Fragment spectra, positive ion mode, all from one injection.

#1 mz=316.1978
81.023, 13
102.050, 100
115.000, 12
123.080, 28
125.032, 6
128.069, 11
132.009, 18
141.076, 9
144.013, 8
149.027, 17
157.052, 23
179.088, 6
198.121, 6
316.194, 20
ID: Fragments with one fitting formula: 123.080 C8H11O+. Formula: undetermined. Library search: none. tR 51 s.

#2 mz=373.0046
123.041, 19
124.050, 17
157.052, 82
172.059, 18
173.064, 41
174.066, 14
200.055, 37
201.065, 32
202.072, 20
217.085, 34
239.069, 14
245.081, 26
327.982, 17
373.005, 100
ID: Mass differences fit CH3NO to 327.982. Formula: undetermined. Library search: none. tR 54 s.

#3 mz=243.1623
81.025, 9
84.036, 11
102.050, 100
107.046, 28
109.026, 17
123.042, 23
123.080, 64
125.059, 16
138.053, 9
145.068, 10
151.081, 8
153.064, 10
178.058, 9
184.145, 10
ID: Formula: undetermined. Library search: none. tR 55 s.

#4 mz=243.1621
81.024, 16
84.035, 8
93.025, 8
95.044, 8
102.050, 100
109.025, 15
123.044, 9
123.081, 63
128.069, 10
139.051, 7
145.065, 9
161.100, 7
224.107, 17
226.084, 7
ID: Formula: undetermined. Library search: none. tR 61 s.

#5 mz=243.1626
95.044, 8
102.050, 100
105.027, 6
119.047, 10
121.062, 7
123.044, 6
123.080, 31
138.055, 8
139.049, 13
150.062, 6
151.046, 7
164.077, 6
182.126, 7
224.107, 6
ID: Formula: undetermined. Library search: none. tR 63 s.

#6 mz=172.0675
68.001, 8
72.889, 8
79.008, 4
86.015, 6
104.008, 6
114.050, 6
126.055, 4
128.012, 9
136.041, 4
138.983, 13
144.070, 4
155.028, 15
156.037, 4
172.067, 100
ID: Formula: undetermined. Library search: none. tR 67 s.

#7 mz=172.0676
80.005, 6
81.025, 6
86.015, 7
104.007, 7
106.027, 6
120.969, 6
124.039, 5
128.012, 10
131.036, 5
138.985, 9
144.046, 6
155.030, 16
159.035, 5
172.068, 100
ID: Formula: undetermined. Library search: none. tR 68 s.

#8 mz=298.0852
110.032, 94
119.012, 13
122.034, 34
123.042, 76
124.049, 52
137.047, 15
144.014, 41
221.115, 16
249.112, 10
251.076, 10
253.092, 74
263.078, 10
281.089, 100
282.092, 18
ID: Formula: undetermined. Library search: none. tR 69 s.

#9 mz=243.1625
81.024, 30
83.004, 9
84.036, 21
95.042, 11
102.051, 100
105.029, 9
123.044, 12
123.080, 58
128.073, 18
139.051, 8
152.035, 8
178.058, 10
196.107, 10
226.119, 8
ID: Formula: undetermined. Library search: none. tR 70 s.

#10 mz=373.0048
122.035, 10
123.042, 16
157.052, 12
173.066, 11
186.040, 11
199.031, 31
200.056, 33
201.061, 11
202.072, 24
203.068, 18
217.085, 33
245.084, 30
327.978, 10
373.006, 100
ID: Fragments with one fitting formula: 122.035 C5H4N3O+. Formula: undetermined. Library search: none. tR 76 s.

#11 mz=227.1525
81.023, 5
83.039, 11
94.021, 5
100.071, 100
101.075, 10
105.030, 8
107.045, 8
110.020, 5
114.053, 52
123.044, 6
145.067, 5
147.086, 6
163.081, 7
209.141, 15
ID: Mass differences fit H2O to 209.141. Formula: undetermined. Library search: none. tR 81 s.

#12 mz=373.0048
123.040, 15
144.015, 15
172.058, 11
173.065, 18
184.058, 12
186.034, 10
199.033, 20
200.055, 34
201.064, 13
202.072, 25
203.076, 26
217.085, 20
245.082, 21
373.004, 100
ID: Formula: undetermined. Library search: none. tR 82 s.

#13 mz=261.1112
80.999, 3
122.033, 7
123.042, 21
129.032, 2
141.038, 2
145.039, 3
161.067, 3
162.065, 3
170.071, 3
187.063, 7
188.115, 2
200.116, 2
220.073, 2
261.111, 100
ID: Fragments with one fitting formula: 170.071 C10H8N3+. Formula: undetermined. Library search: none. tR 85 s.

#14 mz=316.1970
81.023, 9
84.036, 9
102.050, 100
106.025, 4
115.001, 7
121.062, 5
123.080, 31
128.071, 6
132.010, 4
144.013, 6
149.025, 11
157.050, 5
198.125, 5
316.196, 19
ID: Formula: undetermined. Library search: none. tR 85 s.

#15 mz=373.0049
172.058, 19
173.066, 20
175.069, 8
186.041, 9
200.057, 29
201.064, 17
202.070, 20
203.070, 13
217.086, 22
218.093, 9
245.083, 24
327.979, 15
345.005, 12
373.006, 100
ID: Formula: undetermined. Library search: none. tR 90 s.

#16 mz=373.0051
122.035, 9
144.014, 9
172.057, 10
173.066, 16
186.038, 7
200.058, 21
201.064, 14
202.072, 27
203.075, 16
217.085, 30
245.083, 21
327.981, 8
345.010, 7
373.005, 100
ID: Mass differences fit CO to 345.010. Fragments with one fitting formula: 122.035 C5H4N3O+. Formula: undetermined. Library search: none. tR 92 s.

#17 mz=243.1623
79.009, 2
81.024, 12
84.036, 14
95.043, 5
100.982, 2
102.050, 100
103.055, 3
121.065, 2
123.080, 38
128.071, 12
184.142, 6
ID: Formula: undetermined. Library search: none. tR 98 s.

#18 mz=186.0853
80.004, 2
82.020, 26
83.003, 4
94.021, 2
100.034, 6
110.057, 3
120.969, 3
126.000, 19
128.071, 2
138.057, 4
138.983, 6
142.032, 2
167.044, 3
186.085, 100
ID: Formula: undetermined. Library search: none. tR 102 s.

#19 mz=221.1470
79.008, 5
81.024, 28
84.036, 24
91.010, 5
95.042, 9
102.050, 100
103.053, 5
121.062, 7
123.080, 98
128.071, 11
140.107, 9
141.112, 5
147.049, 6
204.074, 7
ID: Formula: undetermined. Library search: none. tR 122 s.

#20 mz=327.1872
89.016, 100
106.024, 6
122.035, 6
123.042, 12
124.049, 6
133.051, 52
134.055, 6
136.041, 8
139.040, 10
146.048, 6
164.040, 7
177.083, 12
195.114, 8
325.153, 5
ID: Fragments with one fitting formula: 122.035 C5H4N3O+. Formula: undetermined. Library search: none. tR 136 s.

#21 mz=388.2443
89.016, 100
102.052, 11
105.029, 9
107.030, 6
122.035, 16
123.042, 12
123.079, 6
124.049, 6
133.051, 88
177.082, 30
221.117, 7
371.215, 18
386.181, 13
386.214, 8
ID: Fragments with one fitting formula: 133.051 C6H5N4+, 122.035 C5H4N3O+. Formula: undetermined. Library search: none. tR 138 s.

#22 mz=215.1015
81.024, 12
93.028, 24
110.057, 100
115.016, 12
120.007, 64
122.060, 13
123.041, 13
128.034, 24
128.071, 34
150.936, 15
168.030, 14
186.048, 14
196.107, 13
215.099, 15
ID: Fragments with one fitting formula: 128.071 C6H10NO2+, 128.034 C5H6NO3+, 122.060 C7H8NO+. Formula: undetermined. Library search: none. tR 139 s.

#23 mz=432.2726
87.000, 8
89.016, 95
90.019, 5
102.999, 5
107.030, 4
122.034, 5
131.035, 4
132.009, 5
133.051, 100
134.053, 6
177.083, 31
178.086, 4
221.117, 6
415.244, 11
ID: Mass differences fit NH3 to 415.244. Fragments with one fitting formula: 133.051 C6H5N4+. Formula: undetermined. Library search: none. tR 141 s.

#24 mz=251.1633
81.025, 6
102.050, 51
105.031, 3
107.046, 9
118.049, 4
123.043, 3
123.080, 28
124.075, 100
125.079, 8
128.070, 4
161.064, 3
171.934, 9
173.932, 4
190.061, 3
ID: Fragments with one fitting formula: 123.080 C8H11O+. Formula: undetermined. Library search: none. tR 151 s.

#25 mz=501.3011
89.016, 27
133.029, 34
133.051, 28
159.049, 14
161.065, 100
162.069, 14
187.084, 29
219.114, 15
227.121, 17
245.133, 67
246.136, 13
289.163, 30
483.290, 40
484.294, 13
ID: Mass differences fit H2O to 483.290. Fragments with one fitting formula: 133.051 C6H5N4+. Formula: undetermined. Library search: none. tR 167 s.

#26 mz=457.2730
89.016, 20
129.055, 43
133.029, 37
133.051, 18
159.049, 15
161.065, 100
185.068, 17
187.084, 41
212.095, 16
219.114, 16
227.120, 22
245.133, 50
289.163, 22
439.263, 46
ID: Fragments with one fitting formula: 133.051 C6H5N4+, 129.055 C6H9O3+. Formula: undetermined. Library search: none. tR 169 s.

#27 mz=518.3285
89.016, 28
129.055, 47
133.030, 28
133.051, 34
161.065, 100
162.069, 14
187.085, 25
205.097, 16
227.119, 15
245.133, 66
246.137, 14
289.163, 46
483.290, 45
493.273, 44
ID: Mass differences fit H2O + NH3 to 483.290. Fragments with one fitting formula: 133.051 C6H5N4+, 129.055 C6H9O3+. Formula: undetermined. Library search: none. tR 169 s.

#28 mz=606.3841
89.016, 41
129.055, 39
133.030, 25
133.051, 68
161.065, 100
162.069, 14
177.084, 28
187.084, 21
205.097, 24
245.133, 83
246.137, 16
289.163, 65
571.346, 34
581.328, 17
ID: Mass differences fit H2O + NH3 to 571.346. Fragments with one fitting formula: 133.051 C6H5N4+, 129.055 C6H9O3+. Formula: undetermined. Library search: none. tR 170 s.

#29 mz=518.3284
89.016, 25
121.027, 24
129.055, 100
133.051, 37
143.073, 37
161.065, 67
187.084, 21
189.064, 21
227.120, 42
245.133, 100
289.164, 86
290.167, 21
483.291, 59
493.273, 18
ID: Mass differences fit H2O + NH3 to 483.291. Fragments with one fitting formula: 133.051 C6H5N4+, 129.055 C6H9O3+. Formula: undetermined. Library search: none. tR 174 s.

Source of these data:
Source: Pseudo-nitzschia multistriata
Mass spectrometer: impact HD
Extract: methanol; C18 solid phase extraction
Material: culture supernatant (exometabolome)
Study: Pseudo-nitzschia multistriata
